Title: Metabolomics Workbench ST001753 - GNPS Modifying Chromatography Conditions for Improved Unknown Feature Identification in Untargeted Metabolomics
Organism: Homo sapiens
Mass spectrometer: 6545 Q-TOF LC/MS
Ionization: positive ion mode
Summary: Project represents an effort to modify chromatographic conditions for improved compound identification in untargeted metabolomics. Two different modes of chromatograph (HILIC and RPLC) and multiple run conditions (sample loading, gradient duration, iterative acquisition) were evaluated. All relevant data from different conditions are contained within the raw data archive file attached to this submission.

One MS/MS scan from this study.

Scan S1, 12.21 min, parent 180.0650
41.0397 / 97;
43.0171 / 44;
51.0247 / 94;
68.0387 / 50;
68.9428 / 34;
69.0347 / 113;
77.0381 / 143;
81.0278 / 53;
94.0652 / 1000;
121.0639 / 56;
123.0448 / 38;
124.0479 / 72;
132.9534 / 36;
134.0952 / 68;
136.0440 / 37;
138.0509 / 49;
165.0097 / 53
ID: [M+H]+ of C9H9NO3; best candidate, uncertain: 4-Acetamidobenzoic acid, CC(=O)Nc1ccc(C(=O)O)cc1. Likely class: Benzene and substituted derivatives. Estimated probability 0.62.
Candidates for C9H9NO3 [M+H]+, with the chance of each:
- 4-Acetamidobenzoic acid, CC(=O)Nc1ccc(C(=O)O)cc1: 0.62
- 3-acetamidobenzoic acid, CC(=O)Nc1cccc(C(=O)O)c1: 0.05
- something else: 0.33
Annotated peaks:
- 43.0171 C2H3O+ (C7H7NO2 lost)
- 77.0381 C6H5+ (C3H5NO3 lost)
- 94.0652 C6H8N+ (C3H2O3 lost)
- 121.0639 C8H9O+ (CHNO2 lost)
